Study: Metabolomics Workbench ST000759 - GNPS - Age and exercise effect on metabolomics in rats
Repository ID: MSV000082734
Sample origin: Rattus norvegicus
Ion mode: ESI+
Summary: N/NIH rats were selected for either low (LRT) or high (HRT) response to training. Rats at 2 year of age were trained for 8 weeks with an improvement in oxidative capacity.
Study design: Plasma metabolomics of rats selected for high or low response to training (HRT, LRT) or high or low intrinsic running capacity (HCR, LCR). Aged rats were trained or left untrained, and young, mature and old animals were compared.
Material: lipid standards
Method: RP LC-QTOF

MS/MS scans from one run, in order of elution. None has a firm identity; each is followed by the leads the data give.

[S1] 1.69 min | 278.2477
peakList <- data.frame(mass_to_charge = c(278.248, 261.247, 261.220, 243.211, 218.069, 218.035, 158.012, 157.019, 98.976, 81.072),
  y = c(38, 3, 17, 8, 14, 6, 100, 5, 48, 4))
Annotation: Ion formula probably C18H32NO+. Much of the strong signal is not assigned to this ion.

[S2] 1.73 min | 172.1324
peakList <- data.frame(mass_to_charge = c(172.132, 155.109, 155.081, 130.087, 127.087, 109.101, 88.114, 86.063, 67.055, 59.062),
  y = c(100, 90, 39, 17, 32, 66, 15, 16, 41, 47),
  ann = c("C9H18NO2+ (precursor)", "C9H15O2+", NA, "C6H12NO2+", NA, "C8H13+", "C5H14N+", NA, "C5H7+", NA))
Annotation: Ion C9H18NO2+, likely [M+H]+ of C9H17NO2; structure open. (p = 0.78)

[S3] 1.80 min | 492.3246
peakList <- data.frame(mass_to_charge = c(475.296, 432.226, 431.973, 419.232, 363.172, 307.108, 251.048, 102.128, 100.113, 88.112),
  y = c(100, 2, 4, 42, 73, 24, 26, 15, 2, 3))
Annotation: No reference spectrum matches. Tentative formulas, best first: C28H47NO4P+ 0.60; C27H46N3O3S+ 0.20; C30H42N3O3+ 0.19. If C28H47NO4P+: main product ions: 475.296 C28H44O4P+, 419.232 C24H36O4P+, 363.172 C20H28O4P+, 307.108 C16H20O4P+. Neutral losses: NH3 to 475.296.

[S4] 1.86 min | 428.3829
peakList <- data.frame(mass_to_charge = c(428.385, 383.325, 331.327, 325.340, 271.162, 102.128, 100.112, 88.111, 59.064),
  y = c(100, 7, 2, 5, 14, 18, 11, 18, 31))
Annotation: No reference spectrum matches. No formula scored well. Neutral losses: C2H7N to 383.325. Low-mass fragments fit 102.128 C6H16N+, 100.112 C6H14N+, 88.111 C5H14N+.

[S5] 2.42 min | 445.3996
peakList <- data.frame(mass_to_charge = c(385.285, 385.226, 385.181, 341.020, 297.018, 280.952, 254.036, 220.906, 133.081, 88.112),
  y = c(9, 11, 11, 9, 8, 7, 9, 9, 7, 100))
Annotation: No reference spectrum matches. No formula scored well. Low-mass fragments fit 88.112 C5H14N+.

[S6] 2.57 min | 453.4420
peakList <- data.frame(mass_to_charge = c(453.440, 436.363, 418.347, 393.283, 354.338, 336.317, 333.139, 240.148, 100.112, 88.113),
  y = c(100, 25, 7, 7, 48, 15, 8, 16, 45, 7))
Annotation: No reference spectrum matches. No formula scored well. Low-mass fragments fit 100.112 C6H14N+, 88.113 C5H14N+.

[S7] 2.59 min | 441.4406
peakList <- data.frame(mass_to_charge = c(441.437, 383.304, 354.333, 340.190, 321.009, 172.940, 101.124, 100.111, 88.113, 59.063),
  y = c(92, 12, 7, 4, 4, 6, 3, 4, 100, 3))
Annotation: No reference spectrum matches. Tentative formulas, best first: C27H57N2O2+ 0.21. Low-mass fragments fit 88.113 C5H14N+.

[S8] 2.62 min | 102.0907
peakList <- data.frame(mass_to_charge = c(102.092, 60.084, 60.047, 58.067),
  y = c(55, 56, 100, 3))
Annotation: Ion formula probably C5H12NO+.

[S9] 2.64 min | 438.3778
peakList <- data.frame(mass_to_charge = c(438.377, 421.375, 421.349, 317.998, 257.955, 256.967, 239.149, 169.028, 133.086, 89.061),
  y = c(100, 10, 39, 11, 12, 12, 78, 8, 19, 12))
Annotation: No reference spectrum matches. No formula scored well. Neutral losses: NH3 to 421.349. Low-mass fragments fit 89.061 C4H9O2+. Possible markers: 89.061 (polyethylene glycol unit).

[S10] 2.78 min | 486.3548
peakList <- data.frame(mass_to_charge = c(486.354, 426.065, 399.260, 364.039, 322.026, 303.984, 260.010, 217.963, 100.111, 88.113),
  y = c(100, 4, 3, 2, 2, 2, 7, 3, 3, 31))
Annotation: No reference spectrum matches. Tentative formulas, best first: C30H48NO4+ 0.20. Low-mass fragments fit 100.111 C6H14N+, 88.113 C5H14N+.

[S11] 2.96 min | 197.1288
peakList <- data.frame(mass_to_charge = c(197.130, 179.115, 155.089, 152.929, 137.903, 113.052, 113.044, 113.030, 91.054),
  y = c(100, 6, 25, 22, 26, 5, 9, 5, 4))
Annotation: Ion formula probably C10H17N2O2+. Another ion of the same compound would help confirm this.

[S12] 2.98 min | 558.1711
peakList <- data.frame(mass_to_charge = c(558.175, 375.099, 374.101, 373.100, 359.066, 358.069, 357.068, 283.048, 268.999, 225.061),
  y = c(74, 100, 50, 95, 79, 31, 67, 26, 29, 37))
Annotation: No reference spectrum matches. Tentative formulas, best first: C26H28N3O11+ 0.26.

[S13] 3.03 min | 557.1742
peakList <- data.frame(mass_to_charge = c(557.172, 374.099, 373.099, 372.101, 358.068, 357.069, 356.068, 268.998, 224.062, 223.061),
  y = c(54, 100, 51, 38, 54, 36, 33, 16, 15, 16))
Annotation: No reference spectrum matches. Tentative formulas, best first: C27H29N2O11+ 0.18; C27H30ClN4O7+ 0.09.

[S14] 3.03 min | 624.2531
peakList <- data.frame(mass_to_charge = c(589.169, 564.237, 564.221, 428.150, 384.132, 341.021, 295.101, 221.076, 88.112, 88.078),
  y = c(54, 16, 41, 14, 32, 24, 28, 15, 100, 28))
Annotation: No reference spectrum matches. No formula scored well. Neutral losses: C2H4O2 to 564.237. Low-mass fragments fit 88.112 C5H14N+.

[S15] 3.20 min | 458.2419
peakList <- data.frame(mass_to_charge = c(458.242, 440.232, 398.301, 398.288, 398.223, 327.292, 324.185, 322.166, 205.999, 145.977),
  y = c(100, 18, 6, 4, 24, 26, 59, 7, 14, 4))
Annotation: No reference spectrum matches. No formula scored well. Neutral losses: H2O to 440.232, C2H4O2 to 398.223.

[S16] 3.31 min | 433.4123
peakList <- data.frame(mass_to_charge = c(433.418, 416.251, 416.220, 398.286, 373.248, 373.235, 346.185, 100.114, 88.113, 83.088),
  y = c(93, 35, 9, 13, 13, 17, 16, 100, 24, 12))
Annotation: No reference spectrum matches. No formula scored well. Low-mass fragments fit 100.114 C6H14N+, 88.113 C5H14N+.

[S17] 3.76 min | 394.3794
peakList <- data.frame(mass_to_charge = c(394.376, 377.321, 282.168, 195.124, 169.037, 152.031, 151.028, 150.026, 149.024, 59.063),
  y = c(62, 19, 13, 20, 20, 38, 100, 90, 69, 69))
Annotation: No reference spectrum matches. No formula scored well.

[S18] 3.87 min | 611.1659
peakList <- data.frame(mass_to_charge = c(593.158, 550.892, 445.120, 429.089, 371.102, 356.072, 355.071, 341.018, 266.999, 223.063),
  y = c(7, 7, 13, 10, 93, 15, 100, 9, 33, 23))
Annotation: Reads as siloxane background ion. (p = 0.95)

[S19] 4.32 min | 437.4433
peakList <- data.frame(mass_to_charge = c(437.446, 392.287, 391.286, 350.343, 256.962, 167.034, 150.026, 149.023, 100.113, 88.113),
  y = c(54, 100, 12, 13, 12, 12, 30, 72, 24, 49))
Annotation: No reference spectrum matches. No formula scored well. Low-mass fragments fit 100.113 C6H14N+, 88.113 C5H14N+.

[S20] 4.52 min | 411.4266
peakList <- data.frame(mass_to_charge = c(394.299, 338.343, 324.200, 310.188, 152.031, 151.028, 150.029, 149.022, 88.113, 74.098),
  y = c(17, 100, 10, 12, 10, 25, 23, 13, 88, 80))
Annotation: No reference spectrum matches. No formula scored well. Low-mass fragments fit 88.113 C5H14N+, 74.098 C4H12N+.

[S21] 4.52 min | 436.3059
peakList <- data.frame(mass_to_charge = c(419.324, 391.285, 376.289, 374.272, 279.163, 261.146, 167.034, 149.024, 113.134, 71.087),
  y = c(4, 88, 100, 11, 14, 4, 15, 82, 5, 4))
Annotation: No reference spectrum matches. Tentative formulas, best first: C22H46NO5S+ 0.15. Neutral losses: CH3NO to 391.285.

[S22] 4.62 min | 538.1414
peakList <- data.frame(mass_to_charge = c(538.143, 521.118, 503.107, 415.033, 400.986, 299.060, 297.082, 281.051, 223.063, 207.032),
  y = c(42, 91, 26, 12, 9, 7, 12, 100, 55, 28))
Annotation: Reads as siloxane background ion. (p = 0.95)

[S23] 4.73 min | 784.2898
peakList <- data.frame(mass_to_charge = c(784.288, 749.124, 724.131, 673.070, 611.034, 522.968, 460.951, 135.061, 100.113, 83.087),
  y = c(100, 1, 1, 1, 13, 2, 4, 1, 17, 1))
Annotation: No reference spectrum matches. No formula scored well. Low-mass fragments fit 100.113 C6H14N+, 83.087 C6H11+.

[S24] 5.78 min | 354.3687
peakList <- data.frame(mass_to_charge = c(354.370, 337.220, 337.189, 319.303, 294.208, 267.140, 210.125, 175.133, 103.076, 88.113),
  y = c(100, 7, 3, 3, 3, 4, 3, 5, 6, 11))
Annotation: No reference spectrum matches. No formula scored well. Low-mass fragments fit 88.113 C5H14N+.

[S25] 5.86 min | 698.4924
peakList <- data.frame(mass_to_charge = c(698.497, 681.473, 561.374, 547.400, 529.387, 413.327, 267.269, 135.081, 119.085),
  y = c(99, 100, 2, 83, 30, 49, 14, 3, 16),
  ann = c("C42H68NO7+ (precursor)", "C42H65O7+", NA, "C33H55O6+", "C33H53O5+", "C24H45O5+", "C18H35O+", NA, "C9H11+"))
Annotation: Ion formula probably C42H68NO7+. (p = 0.64).
Possible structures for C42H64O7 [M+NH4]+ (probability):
  CCCCCCCCCCCCCCCCCC(=O)OCC(O)C1OC(c2ccc(C)c(C)c2)OC2COC(c3ccc(C)c(C)c3)OC21, p=23%
  none of these, p=77%

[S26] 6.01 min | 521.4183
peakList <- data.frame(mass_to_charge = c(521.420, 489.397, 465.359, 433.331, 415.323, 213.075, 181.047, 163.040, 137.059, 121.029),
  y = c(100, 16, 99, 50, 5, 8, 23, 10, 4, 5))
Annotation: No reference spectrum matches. No formula scored well. Neutral losses: CH4O to 489.397, C4H8 to 465.359.

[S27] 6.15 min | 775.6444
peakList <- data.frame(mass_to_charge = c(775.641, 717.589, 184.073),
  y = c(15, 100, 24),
  ann = c("C42H88N4O6P+ (precursor)", "C40H82N2O6P+", NA))
Annotation: Ion formula probably C42H88N4O6P+. Another ion of the same compound would help confirm this. (p = 0.66)

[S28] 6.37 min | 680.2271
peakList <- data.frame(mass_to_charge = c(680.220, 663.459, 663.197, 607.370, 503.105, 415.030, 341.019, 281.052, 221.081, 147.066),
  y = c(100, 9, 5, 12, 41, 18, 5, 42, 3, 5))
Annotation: Reads as siloxane background ion. (p = 0.95)

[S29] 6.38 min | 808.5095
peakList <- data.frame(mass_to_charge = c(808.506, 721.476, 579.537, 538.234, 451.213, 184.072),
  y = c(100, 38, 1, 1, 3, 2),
  ann = c("C42H76NNaO10P+ (precursor)", NA, NA, NA, "C20H36O9P+", NA))
Annotation: Ion formula probably C42H76NNaO10P+. Another ion of the same compound would help confirm this. (p = 0.54)

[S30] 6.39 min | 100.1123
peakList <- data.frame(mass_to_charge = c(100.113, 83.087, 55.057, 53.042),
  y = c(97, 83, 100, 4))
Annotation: Ion formula C6H14N+; adduct and structure open.

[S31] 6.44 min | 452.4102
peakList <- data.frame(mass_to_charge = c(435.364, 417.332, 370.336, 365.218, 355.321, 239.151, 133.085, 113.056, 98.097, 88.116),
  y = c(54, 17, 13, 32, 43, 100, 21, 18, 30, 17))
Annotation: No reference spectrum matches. No formula scored well. Low-mass fragments fit 98.097 C6H12N+.

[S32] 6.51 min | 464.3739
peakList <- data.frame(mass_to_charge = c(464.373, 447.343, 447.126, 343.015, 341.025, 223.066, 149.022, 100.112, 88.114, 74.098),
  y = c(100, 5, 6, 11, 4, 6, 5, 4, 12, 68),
  ann = c("C28H50NO4+ (precursor)", "C28H47O4+", NA, NA, NA, NA, "C8H5O3+", "C6H14N+", "C5H14N+", "C4H12N+"))
Annotation: Ion formula probably C28H50NO4+. Likely class: Steroids and steroid derivatives. (p = 0.76)

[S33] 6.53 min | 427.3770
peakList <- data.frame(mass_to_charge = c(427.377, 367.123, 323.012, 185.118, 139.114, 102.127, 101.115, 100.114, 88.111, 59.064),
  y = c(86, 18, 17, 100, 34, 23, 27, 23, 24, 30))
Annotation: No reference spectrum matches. No formula scored well. Low-mass fragments fit 102.127 C6H16N+, 88.111 C5H14N+.

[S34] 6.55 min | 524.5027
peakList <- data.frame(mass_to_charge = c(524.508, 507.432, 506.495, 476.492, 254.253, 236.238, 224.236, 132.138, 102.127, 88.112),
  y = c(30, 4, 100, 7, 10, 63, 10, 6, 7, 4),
  ann = c("C33H66NO3+ (precursor)", NA, "C33H64NO2+", NA, NA, "C16H30N+", "C15H30N+", "C7H18NO+", "C6H16N+", "C5H14N+"))
Annotation: Likely the lipid Cer 33:1;O2 (C33H65NO3, [M+H]+). (p = 0.79)
